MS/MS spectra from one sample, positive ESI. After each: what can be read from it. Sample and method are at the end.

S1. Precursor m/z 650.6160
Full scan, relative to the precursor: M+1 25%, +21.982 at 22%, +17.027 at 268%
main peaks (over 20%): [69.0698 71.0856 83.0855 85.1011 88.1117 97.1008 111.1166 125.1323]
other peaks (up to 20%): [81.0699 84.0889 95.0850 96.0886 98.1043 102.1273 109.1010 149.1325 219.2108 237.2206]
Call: Best ion formula, uncertain: C42H81O4+. What was isolated is the M+1 isotope of that ion. Estimated probability 0.79. RT 20.0 min. Energy setting: 30.

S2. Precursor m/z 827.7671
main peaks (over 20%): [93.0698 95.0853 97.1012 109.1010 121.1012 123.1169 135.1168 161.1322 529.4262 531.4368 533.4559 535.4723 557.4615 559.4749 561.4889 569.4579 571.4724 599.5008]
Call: By mass alone: 161.1322 C12H17+, 135.1168 C10H15+, 123.1169 C9H15+, 121.1012 C9H13+, 109.1010 C8H13+, 97.1012 C7H13+, 95.0853 C7H11+, 93.0698 C7H9+. The spectrum may be mixed. RT 20.0 min. Energy setting: 30.

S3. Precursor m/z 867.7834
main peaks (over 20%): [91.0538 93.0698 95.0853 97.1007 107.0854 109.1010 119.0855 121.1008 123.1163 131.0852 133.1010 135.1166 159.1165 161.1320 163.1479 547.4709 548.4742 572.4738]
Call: By mass alone: 163.1479 C12H19+, 161.1320 C12H17+, 159.1165 C12H15+, 135.1166 C10H15+, 133.1010 C10H13+, 131.0852 C10H11+, 123.1163 C9H15+, 121.1008 C9H13+, 119.0855 C9H11+, 109.1010 C8H13+, 107.0854 C8H11+, 97.1007 C7H13+, 95.0853 C7H11+, 93.0698 C7H9+, 91.0538 C7H7+. The spectrum may be mixed. RT 20.0 min. Energy setting: 30.

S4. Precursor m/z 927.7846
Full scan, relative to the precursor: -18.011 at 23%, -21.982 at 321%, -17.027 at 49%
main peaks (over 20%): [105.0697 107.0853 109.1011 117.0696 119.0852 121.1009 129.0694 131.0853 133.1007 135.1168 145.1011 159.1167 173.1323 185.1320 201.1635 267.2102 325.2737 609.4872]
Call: By mass alone: 173.1323 C13H17+, 159.1167 C12H15+, 145.1011 C11H13+, 135.1168 C10H15+, 133.1007 C10H13+, 131.0853 C10H11+, 129.0694 C10H9+, 121.1009 C9H13+, 119.0852 C9H11+, 117.0696 C9H9+, 109.1011 C8H13+, 107.0853 C8H11+, 105.0697 C8H9+. RT 20.0 min. Energy setting: 30.

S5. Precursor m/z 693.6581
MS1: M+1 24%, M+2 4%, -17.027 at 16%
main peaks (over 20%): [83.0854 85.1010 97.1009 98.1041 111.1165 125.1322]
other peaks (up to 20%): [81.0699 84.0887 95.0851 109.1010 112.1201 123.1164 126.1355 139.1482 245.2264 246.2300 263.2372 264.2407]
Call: Best ion formula, uncertain: C44H86NO4+. What was isolated is the M+1 isotope of that ion. Estimated probability 0.87. RT 20.0 min. Energy setting: 30.

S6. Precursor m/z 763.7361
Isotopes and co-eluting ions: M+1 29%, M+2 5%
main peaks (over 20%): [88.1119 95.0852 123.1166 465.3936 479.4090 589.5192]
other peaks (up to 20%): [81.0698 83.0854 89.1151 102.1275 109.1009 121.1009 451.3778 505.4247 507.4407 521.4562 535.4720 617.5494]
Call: By mass alone: 123.1166 C9H15+, 121.1009 C9H13+, 109.1009 C8H13+, 102.1275 C6H16N+, 95.0852 C7H11+, 88.1119 C5H14N+, 83.0854 C6H11+, 81.0698 C6H9+. RT 20.0 min. Energy setting: 30.

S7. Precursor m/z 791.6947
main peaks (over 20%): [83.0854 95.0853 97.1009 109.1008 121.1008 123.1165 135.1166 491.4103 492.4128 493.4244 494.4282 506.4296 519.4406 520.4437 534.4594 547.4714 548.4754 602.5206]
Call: The ion is C49H92NO6+. Class: Glycerolipids. What was isolated is the M+1 isotope of that ion. Estimated probability 0.97. RT 20.0 min. Energy setting: 30.

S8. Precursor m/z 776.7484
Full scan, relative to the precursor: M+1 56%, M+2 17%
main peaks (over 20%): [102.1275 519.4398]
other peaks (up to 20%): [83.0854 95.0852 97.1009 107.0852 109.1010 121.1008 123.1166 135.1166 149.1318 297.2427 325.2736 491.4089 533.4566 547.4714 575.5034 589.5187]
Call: By mass alone: 149.1318 C11H17+, 135.1166 C10H15+, 123.1166 C9H15+, 121.1008 C9H13+, 109.1010 C8H13+, 102.1275 C6H16N+, 95.0852 C7H11+, 83.0854 C6H11+. RT 20.0 min. Energy setting: 30.

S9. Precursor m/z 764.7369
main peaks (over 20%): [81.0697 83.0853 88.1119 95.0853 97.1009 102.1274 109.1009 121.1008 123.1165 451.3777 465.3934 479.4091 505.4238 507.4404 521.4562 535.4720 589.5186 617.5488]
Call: By mass alone: 123.1165 C9H15+, 121.1008 C9H13+, 109.1009 C8H13+, 102.1274 C6H16N+, 97.1009 C7H13+, 95.0853 C7H11+, 88.1119 C5H14N+, 83.0853 C6H11+, 81.0697 C6H9+. The spectrum may be mixed. RT 20.0 min. Energy setting: 30.

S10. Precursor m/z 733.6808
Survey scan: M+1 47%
main peaks (over 20%): [88.1119 [C5H14N+]]
Call: Best ion formula, uncertain: C46H89N2O4+. Another ion of the same compound would help confirm this. Estimated probability 0.54. RT 20.0 min. Energy setting: 30.

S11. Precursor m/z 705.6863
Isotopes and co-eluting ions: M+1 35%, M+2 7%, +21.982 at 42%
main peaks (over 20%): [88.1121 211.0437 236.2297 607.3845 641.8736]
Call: Best ion formula, uncertain: C45H89N2O3+. Another ion of the same compound would help confirm this. Much of the strong signal is not assigned to this ion. RT 20.0 min. Energy setting: 30.

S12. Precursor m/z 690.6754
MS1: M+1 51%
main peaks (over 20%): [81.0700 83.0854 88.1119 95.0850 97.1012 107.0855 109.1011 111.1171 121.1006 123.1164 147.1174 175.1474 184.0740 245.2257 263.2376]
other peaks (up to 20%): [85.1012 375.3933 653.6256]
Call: By mass alone: 123.1164 C9H15+, 121.1006 C9H13+, 109.1011 C8H13+, 107.0855 C8H11+, 97.1012 C7H13+, 95.0850 C7H11+, 88.1119 C5H14N+, 85.1012 C6H13+, 83.0854 C6H11+, 81.0700 C6H9+. RT 20.1 min. Energy setting: 30.

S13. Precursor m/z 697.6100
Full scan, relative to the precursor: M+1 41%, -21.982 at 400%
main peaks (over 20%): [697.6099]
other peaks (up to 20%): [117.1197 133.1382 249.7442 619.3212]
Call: Best ion formula, uncertain: C44H82NaO4+. Another ion of the same compound would help confirm this. RT 20.1 min. Energy setting: 30.

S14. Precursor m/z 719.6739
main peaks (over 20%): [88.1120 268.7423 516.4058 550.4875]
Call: The ion is C46H88NO4+. What was isolated is the M+1 isotope of that ion. RT 20.1 min. Energy setting: 30.

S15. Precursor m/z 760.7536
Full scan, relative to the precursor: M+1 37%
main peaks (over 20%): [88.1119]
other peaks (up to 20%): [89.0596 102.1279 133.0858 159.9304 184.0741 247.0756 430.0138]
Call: By mass alone: 133.0858 C6H13O3+, 102.1279 C6H16N+, 89.0596 C4H9O2+, 88.1119 C5H14N+. RT 20.1 min. Energy setting: 30.

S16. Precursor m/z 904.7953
main peaks (over 20%): [95.0853 [C7H11+] 105.0696 [C8H9+] 107.0853 [C8H11+] 109.1009 [C8H13+] 117.0696 [C9H9+] 119.0852 [C9H11+] 121.1009 [C9H13+] 131.0853 [C10H11+] 133.1010 [C10H13+] 135.1167 [C10H15+] 145.1010 [C11H13+] 159.1166 [C12H15+] 161.1322 [C12H17+] 201.1635 [C15H21+] 325.2733 [C20H37O3+] 585.4873]
other peaks (up to 20%): [147.1166 [C11H15+] 173.1322 [C13H17+]]
Call: The ion is C56H106NO7+. Class: Glycerolipids. This scan alone may not settle the call. Estimated probability 0.94. The spectrum may be mixed. RT 20.1 min. Energy setting: 30.

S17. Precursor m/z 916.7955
main peaks (over 20%): [105.0696 [C8H9+] 107.0852 [C8H11+] 109.1009 [C8H13+] 117.0696 [C9H9+] 119.0852 [C9H11+] 121.1010 [C9H13+] 131.0853 [C10H11+] 133.1009 [C10H13+] 135.1167 [C10H15+] 145.1011 [C11H13+] 159.1166 [C12H15+] 173.1322 [C13H17+] 185.1322 [C14H17+] 201.1635 [C15H21+] 267.2105 [C20H27+] 313.2734 [C19H37O3+] 597.4876 603.5280]
Call: Best ion formula, uncertain: C57H106NO7+. Estimated probability 0.55. The spectrum may be mixed. RT 20.1 min. Energy setting: 30.

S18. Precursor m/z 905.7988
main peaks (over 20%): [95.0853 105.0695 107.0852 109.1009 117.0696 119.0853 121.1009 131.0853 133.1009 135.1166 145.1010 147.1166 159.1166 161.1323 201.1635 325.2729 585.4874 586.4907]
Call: The ion is C56H106NO7+. What was isolated is the M+1 isotope of that ion. Estimated probability 0.94. The spectrum may be mixed. RT 20.1 min. Energy setting: 30.

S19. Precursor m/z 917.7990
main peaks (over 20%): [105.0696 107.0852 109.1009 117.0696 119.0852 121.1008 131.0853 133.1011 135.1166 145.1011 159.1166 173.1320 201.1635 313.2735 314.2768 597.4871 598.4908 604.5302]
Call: Best ion formula, uncertain: C57H106NO7+. What was isolated is the M+1 isotope of that ion. Estimated probability 0.89. The spectrum may be mixed. RT 20.1 min. Energy setting: 30.

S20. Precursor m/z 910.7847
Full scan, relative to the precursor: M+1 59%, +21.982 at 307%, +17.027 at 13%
main peaks (over 20%): [95.0857 [C7H11+] 97.1012 [C7H13+] 109.1003 [C8H13+] 123.1164 [C9H15+] 189.1639 [C14H21+] 206.7772 277.2183 287.2356 [C20H31O+] 406.7589 499.6785 504.1114 575.5051 [C40H65NO+•] 612.6387 872.8954]
Call: Best ion formula, uncertain: C58H104NO6+. Estimated probability 0.85. RT 20.1 min. Energy setting: 30.

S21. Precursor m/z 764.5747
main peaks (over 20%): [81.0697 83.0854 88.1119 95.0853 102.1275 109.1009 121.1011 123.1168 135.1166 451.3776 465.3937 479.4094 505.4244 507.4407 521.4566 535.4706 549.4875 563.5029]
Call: By mass alone: 135.1166 C10H15+, 123.1168 C9H15+, 121.1011 C9H13+, 109.1009 C8H13+, 102.1275 C6H16N+, 95.0853 C7H11+, 88.1119 C5H14N+, 83.0854 C6H11+, 81.0697 C6H9+. The spectrum may be mixed. RT 20.1 min. Energy setting: 30.

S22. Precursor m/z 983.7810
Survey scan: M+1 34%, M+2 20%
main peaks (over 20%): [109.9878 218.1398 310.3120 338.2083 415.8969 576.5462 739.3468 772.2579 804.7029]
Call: Best ion formula, uncertain: C63H103N2O6+. Another ion of the same compound would help confirm this. RT 20.1 min. Energy setting: 30.

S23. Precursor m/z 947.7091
main peaks (over 20%): [645.4838 [C41H66NaO4+] 947.7094 [C61H96NaO6+ precursor]]
other peaks (up to 20%): [102.1267 107.0860 [C8H11+] 109.1013 [C8H13+] 121.1008 [C9H13+] 123.1167 [C9H15+] 131.0852 [C10H11+] 133.1013 [C10H13+] 135.1170 [C10H15+] 264.8614 339.2885 [C21H39O3+] 524.5580 558.8602 602.5237 623.4935 631.5758 [C43H76NaO+] 665.4499]
Call: Likely formula C61H96O6 ([M+Na]+, ion C61H96NaO6+). Class: Glycerolipids. This scan alone may not settle the call. Estimated probability 0.92. The spectrum may be mixed. RT 20.1 min. Energy setting: 30.

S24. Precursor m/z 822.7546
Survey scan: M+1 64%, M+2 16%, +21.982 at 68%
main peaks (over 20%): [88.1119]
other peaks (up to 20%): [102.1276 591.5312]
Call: Best ion formula, uncertain: C51H100NO6+. Estimated probability 0.71. RT 20.1 min. Energy setting: 30.

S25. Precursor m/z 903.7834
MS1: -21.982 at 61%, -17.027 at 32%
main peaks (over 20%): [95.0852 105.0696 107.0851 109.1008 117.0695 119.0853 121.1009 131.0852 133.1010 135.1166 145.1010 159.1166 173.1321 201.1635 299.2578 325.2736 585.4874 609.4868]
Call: Best ion formula, uncertain: C56H104NO7+. RT 20.1 min. Energy setting: 30.

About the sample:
Organism: Caenorhabditis elegans
MS platform: Thermo Orbitrap ID-X Tribrid
Method: positive mode lipidomics, C18
Material: whole worms (day 1 adults)
Medium: NGM plates with OP50, 51 mM NaCl
Genotype: wild type
Time: day 1 adult
Sample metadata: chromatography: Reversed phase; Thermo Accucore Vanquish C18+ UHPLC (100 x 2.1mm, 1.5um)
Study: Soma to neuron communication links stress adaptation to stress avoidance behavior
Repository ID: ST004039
